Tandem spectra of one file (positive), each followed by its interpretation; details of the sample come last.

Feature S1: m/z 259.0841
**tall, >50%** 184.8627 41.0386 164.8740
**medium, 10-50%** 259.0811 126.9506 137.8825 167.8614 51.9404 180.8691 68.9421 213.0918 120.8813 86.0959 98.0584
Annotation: Low-mass fragments fit 86.0959 C5H12N+, 41.0386 C3H5+. Possible markers: 86.0959 (leucine or isoleucine immonium). No confident formula. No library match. Observed at 7.9 min.

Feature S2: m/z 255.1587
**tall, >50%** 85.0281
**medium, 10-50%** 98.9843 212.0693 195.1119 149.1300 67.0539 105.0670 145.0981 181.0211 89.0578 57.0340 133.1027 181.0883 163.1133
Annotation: Ion formula probably C14H23O4+. Much of the strong signal is not assigned to this ion. Observed at 8.0 min.

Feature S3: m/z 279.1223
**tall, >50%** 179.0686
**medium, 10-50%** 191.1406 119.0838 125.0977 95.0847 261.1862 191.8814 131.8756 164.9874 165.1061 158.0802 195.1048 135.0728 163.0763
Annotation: Ion formula probably C15H19O5+. Much of the strong signal is not assigned to this ion. Observed at 8.0 min.

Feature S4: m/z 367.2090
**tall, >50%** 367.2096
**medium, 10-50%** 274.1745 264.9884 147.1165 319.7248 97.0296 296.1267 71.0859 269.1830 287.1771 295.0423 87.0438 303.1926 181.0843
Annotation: Precursor loses CH2O2 + H2O to 303.1926. Low-mass fragments fit 147.1165 C11H15+, 87.0438 C4H7O2+, 71.0859 C5H11+. No confident formula. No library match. Observed at 7.9 min.

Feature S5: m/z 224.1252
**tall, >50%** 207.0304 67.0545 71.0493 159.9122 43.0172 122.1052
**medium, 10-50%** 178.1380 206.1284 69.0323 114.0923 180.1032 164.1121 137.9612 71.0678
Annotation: Low-mass fragments fit 71.0493 C4H7O+, 67.0545 C5H7+, 43.0172 C2H3O+. No confident formula. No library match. Observed at 7.9 min.

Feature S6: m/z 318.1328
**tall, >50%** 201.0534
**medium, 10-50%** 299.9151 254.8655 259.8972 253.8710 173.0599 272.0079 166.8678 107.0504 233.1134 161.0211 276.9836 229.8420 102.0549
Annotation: Ion formula probably C17H20NO5+. Much of the strong signal is not assigned to this ion. Observed at 8.0 min.

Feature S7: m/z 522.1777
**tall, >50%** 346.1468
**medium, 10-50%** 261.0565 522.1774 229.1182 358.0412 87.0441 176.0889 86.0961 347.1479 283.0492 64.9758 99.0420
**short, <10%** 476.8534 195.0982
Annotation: Precursor loses C6H8O6 to 346.1468. Low-mass fragments fit 87.0441 C4H7O2+, 86.0961 C5H12N+. No confident formula. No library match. Observed at 7.9 min.

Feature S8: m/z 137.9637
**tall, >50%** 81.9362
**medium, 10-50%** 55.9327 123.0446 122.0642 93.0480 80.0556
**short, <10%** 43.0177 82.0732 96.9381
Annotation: Likely inorganic or metal-containing ion. Confidence 0.80. Observed at 8.0 min.

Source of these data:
Organism or sample type: Homo sapiens
MS platform: 6545 Q-TOF LC/MS
Study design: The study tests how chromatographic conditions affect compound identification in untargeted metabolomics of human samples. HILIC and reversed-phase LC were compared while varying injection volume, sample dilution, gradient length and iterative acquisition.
Dose: 5 uL injection
Method: reversed-phase LC
Data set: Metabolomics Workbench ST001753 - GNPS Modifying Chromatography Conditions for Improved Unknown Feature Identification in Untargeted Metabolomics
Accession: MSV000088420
